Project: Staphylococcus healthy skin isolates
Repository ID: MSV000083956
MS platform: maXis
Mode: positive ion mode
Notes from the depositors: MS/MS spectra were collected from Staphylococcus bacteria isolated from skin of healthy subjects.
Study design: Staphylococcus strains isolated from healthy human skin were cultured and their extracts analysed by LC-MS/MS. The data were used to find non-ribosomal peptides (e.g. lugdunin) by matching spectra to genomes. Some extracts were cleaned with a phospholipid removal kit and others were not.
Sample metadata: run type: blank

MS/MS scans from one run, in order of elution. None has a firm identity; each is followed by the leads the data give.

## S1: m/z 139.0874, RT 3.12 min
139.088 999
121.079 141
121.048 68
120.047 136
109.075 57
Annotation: Composition C7H11N2O+; not identified further. A better scan would help confirm this.

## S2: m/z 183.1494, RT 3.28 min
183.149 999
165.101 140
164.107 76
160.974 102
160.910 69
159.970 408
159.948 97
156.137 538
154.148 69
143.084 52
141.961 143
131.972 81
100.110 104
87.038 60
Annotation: Ion formula probably C10H19N2O+.

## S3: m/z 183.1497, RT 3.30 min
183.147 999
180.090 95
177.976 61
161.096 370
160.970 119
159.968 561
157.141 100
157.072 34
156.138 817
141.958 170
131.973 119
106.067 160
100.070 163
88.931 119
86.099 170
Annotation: Composition C10H19N2O+; not identified further. A better scan would help confirm this.

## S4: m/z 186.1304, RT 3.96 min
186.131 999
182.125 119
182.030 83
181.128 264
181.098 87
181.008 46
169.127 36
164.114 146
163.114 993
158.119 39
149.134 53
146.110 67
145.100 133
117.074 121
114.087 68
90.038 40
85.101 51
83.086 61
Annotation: Fragments with one fitting formula: 85.101 C6H13+, 83.086 C6H11+.

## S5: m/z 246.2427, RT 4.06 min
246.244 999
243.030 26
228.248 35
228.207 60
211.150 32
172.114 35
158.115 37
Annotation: Tentatively Myristic acid, CCCCCCCCCCCCCC(=O)O or a related isomer (C14H28O2, [M+NH4]+).

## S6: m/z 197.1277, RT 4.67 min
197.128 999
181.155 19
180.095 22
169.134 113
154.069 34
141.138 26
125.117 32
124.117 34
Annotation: Ion formula probably C10H17N2O2+.

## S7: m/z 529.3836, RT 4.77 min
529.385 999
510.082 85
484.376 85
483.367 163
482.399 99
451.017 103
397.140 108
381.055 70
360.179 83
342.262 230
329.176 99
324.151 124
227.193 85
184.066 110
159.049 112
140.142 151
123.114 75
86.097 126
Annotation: Fragments with one fitting formula: 140.142 C9H18N+, 86.097 C5H12N+.

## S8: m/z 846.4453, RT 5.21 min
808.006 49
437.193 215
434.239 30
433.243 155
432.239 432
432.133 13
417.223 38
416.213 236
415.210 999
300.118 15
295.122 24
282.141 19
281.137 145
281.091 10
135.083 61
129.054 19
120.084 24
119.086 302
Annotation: Ion formula probably C48H64NO12+. Another ion of the same compound would help confirm this. Estimated probability 0.67.
Assigned peaks: 119.086 C9H11+ | 281.137 C15H21O5+ | 415.210 C24H31O6+

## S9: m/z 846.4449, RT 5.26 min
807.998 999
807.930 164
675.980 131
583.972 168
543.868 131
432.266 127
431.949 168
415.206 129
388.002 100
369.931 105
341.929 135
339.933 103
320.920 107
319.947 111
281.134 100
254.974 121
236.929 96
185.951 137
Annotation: Ion formula probably C48H64NO12+. Another ion of the same compound would help confirm this. Much of the strong signal is not assigned to this ion.

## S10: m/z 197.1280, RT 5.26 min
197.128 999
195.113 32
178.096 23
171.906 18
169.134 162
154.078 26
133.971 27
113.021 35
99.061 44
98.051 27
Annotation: Ion formula probably C10H17N2O2+.

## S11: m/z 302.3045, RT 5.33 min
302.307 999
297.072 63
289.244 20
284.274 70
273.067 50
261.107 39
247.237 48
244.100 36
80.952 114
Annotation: Ion formula probably C18H40NO2+.

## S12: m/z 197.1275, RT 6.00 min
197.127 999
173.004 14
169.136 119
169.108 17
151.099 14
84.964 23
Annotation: Ion formula probably C10H17N2O2+. A better scan would help confirm this.

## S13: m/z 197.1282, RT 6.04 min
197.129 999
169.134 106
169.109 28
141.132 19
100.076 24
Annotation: Likely formula C10H16N2O2 ([M+H]+, ion C10H17N2O2+). Estimated probability 0.88.
Assigned peaks: 100.076 C5H10NO+ (loss of C5H7NO) | 169.134 C9H17N2O+ (loss of CO) | 197.129 C10H17N2O2+ precursor

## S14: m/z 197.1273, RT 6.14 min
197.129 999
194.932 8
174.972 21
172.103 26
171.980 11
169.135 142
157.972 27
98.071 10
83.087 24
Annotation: Likely formula C10H16N2O2 ([M+H]+, ion C10H17N2O2+). A better scan would help confirm this. Estimated probability 0.71.
Assigned peaks: 169.135 C9H17N2O+ (loss of CO) | 197.129 C10H17N2O2+ precursor

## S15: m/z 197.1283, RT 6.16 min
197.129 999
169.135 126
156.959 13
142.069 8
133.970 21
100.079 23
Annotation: Ion formula probably C10H17N2O2+. Estimated probability 0.62.
Assigned peaks: 169.135 C9H17N2O+ (loss of CO) | 197.129 C10H17N2O2+ precursor

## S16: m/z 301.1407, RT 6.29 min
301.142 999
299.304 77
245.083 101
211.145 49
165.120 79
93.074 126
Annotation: Ion formula probably C16H22NaO4+. A better scan would help confirm this.

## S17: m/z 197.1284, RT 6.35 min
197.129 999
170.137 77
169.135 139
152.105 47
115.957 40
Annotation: Ion formula probably C10H17N2O2+. A better scan would help confirm this.

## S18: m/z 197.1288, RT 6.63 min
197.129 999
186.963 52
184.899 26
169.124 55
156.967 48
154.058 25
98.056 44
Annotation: Ion formula probably C10H17N2O2+. A better scan would help confirm this.

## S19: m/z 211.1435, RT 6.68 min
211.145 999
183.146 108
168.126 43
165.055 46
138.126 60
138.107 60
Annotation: Ion formula probably C11H19N2O2+.

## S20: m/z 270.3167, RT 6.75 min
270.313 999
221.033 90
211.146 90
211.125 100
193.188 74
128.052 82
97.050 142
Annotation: Ion formula probably C18H40N+. A better scan would help confirm this.

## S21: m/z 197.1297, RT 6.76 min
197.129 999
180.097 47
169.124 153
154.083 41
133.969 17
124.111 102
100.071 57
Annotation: Composition C10H17N2O2+; not identified further. A better scan would help confirm this.

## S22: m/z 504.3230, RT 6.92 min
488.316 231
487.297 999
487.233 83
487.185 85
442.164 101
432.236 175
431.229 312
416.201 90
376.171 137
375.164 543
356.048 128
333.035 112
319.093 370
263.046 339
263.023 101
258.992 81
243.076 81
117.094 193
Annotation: Ion formula probably C29H47NO4P+. Another ion of the same compound would help confirm this.

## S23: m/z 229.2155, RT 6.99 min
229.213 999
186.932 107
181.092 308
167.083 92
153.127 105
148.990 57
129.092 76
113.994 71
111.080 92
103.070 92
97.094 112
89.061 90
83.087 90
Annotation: Ion formula probably C14H29O2+. A better scan would help confirm this.

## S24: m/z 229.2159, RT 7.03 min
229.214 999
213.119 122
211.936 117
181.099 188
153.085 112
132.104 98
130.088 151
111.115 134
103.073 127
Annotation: Ion formula probably C14H29O2+. A better scan would help confirm this.

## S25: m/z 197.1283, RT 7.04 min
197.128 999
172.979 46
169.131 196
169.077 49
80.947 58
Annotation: Ion formula probably C10H17N2O2+. A better scan would help confirm this.
